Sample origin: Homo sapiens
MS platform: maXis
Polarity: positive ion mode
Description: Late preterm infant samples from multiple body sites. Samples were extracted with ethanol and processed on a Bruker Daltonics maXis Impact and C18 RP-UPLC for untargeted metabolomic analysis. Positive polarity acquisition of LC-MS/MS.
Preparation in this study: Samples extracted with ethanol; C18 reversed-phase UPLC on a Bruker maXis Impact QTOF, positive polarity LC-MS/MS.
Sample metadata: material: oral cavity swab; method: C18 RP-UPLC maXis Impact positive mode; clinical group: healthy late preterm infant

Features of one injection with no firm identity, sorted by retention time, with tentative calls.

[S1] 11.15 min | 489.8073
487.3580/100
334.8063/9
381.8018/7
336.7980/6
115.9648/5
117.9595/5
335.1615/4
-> Likely inorganic or metal-containing ion.

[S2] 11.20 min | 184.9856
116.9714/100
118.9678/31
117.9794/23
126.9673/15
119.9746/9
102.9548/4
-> Likely inorganic or metal-containing ion.

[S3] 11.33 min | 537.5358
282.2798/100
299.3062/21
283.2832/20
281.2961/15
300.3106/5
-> Tentatively N-[2-(hexadecanoylamino)ethyl]hexadecanamide, CCCCCCCCCCCCCCCC(=O)NCCNC(=O)CCCCCCCCCCCCCCC or a related isomer (C34H68N2O2, [M+H]+).
Peak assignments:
  281.2961 C18H37N2+
  282.2798 C18H36NO+
  299.3062 C18H39N2O+
Structure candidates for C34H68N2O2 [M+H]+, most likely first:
  N-[2-(hexadecanoylamino)ethyl]hexadecanamide, CCCCCCCCCCCCCCCC(=O)NCCNC(=O)CCCCCCCCCCCCCCC, p=68%
  none of these, p=32%

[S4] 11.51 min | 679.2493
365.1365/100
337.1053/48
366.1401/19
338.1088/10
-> Candidate ion formulas, none certain: C31H45NaO13P+ (score 0.10, explains 87%).

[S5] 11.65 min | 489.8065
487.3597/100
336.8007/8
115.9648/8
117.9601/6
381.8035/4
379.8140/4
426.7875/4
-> Likely inorganic or metal-containing ion.

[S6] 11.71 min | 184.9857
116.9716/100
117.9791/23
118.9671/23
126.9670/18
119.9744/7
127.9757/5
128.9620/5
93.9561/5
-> Likely inorganic or metal-containing ion.

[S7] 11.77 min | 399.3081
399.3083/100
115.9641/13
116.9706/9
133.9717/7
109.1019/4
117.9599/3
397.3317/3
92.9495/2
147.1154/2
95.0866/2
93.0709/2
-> Small ions: 109.1019 C8H13+, 95.0866 C7H11+, 93.0709 C7H9+.

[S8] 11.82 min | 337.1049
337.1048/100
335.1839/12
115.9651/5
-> Tentative composition C27H13+. Possibly formed in the source.

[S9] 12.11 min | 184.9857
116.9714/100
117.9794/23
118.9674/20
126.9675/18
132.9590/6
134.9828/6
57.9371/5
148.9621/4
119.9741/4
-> Likely inorganic or metal-containing ion.

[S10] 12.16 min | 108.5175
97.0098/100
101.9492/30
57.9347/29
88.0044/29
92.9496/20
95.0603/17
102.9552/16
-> Likely inorganic or metal-containing ion. This scan alone may not settle the call.

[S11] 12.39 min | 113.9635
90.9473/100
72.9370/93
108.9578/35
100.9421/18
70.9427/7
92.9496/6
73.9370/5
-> Likely inorganic or metal-containing ion.

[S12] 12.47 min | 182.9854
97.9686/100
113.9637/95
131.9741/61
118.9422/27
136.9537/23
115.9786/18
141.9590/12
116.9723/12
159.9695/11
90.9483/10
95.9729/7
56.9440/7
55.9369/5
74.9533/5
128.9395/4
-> Likely inorganic or metal-containing ion.
